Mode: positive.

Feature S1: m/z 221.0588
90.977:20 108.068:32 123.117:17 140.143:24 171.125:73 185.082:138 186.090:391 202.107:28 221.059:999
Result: Ion C10H10ClN4+, likely [M+H]+ of C10H9ClN4; structure open. Estimated probability 0.77. Retention time: 50 s.
Fragment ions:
221.059 C10H10ClN4+ precursor
186.090 C10H10N4+•
185.082 C10H9N4+ (HCl lost)
Possible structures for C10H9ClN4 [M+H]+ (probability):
4-N-(6-chloropyridazin-3-yl)benzene-1,4-diamine, Nc1ccc(Nc2ccc(Cl)nn2)cc1 0.22
Nc1ccc(Nc2nccc(Cl)n2)cc1 (in silico) 0.03
none of these 0.75

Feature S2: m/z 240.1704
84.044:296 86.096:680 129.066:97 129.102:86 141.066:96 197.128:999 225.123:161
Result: Ion formula probably C12H22N3O2+. Estimated probability 0.85. Retention time: 80 s.
Fragment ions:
197.128 C10H17N2O2+ (C2H5N lost)
141.066 C6H9N2O2+ (C6H13N lost)
129.102 C6H13N2O+ (C6H9NO lost)
129.066 C5H9N2O2+ (C7H13N lost)
86.096 C5H12N+ (C7H10N2O2 lost)
84.044 C4H6NO+ (C8H16N2O lost)

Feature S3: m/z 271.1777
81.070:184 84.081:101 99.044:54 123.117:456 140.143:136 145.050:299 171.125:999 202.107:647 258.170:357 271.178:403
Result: Small ions: 140.143 C9H18N+, 123.117 C9H15+, 84.081 C5H10N+, 81.070 C6H9+. Retention time: 108 s.

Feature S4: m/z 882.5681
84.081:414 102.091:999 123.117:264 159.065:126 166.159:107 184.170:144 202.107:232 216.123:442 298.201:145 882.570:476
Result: Small ions: 166.159 C11H20N+, 123.117 C9H15+, 102.091 C5H12NO+, 84.081 C5H10N+. Possible markers: 84.081 (lysine or pipecolate immonium). Retention time: 142 s.

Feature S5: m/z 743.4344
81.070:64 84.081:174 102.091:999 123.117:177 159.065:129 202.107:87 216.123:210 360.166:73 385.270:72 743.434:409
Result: Small ions: 123.117 C9H15+, 102.091 C5H12NO+, 84.081 C5H10N+, 81.070 C6H9+. Possible markers: 84.081 (lysine or pipecolate immonium). Retention time: 144 s.

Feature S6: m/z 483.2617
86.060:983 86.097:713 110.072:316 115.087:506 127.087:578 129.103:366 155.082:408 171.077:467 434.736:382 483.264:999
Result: Small ions: 171.077 C7H11N2O3+, 155.082 C7H11N2O2+, 129.103 C6H13N2O+, 127.087 C6H11N2O+, 115.087 C5H11N2O+, 86.097 C5H12N+, 86.060 C4H8NO+. Possible markers: 86.097 (leucine or isoleucine immonium). Retention time: 100 s.

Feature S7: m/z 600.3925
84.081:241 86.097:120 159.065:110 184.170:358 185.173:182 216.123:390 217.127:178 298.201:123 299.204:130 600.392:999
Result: Small ions: 86.097 C5H12N+, 84.081 C5H10N+. Possible markers: 86.097 (leucine or isoleucine immonium), 84.081 (lysine or pipecolate immonium). Retention time: 118 s.

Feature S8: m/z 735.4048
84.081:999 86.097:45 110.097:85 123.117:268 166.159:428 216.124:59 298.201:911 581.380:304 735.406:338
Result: Candidate ion formulas, none certain: C38H59N2O12+ (score 0.18, explains 95%). Small ions: 166.159 C11H20N+, 123.117 C9H15+, 110.097 C7H12N+, 84.081 C5H10N+. Possible markers: 84.081 (lysine or pipecolate immonium). Retention time: 147 s.

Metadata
Source: Homo sapiens
Acquired on: Q Exactive
Preparation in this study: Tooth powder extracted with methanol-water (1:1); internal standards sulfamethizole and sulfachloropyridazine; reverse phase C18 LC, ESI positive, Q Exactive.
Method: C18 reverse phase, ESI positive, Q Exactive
Material: tooth powder
Clinical group: no disease reported
Extract: methanol-water (1:1)
Data set: phase2 1000 teeth
Keywords: Teeth, Stains
